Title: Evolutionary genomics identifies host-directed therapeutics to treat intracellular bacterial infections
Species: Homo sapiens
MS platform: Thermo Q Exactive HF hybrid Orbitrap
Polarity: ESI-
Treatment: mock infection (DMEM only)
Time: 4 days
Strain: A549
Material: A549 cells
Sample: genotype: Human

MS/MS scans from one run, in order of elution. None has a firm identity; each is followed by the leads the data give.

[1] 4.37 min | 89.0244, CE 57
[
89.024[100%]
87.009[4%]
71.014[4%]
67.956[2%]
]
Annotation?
Ion C3H5O3-, likely [M-H]- of C3H6O3; structure open.

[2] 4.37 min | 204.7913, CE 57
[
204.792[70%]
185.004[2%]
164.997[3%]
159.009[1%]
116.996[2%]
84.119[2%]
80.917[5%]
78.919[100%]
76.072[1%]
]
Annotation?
Reads as inorganic or metal-containing ion.

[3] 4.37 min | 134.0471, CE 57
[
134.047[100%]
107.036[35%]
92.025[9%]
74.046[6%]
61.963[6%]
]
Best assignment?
Likely Adenine, Nc1nc[nH]c2ncnc1-2 (C5H5N5, [M-H]-).
Peaks: 92.025 = C4H2N3- (CH2N2 lost); 107.036 = C4H3N4- (HCN lost); 134.047 = C5H4N5- (precursor)
Chance of each structure for C5H5N5 [M-H]-: Adenine, Nc1nc[nH]c2ncnc1-2: 0.74; not listed: 0.26

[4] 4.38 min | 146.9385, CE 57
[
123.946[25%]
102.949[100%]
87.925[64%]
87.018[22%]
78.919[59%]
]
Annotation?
Reads as inorganic or metal-containing ion.

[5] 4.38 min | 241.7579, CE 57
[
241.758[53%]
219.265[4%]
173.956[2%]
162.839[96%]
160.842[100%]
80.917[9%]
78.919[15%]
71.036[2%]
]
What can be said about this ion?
Reads as inorganic or metal-containing ion.

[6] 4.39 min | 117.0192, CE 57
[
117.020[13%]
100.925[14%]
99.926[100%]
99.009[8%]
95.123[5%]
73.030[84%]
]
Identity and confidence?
Likely Succinic acid, O=C(O)CCC(=O)O (C4H6O4, [M-H]-).

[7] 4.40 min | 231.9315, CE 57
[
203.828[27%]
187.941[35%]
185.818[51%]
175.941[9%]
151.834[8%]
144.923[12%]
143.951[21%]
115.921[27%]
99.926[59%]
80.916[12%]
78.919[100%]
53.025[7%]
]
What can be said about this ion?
Reads as inorganic or metal-containing ion.

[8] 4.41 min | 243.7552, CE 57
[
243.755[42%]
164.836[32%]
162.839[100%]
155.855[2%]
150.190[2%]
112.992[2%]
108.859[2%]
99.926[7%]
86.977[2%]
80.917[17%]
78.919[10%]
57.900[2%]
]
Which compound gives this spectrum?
Reads as inorganic or metal-containing ion.

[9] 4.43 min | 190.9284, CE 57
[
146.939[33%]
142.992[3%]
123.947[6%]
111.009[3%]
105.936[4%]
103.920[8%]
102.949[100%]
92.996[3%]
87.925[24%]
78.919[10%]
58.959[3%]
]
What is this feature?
Reads as inorganic or metal-containing ion.

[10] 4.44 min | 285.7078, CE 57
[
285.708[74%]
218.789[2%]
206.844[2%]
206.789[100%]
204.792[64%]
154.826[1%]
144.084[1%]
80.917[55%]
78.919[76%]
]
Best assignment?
Reads as inorganic or metal-containing ion.

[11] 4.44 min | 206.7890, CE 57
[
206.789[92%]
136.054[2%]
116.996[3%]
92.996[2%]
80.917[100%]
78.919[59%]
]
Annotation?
Reads as inorganic or metal-containing ion.

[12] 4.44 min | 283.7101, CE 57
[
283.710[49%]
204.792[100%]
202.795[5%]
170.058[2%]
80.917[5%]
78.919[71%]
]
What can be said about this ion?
Reads as inorganic or metal-containing ion.

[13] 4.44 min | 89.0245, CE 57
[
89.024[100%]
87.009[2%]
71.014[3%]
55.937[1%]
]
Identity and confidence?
Ion formula probably C3H5O3-.

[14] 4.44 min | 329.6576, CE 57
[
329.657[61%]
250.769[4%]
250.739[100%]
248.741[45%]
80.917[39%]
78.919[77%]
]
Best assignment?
Reads as inorganic or metal-containing ion.

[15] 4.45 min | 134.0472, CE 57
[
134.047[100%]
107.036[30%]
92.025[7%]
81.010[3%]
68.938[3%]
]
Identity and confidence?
Likely Adenine, Nc1nc[nH]c2ncnc1-2 (C5H5N5, [M-H]-).
Peaks: 92.025 = C4H2N3- (CH2N2 lost); 107.036 = C4H3N4- (HCN lost); 134.047 = C5H4N5- (precursor)
Chance of each structure for C5H5N5 [M-H]-: Adenine, Nc1nc[nH]c2ncnc1-2: 0.85; 1H-Pyrazolo[3,4-d]pyrimidin-4-amine, Nc1ncnc2[nH]ncc12: 0.04; not listed: 0.11
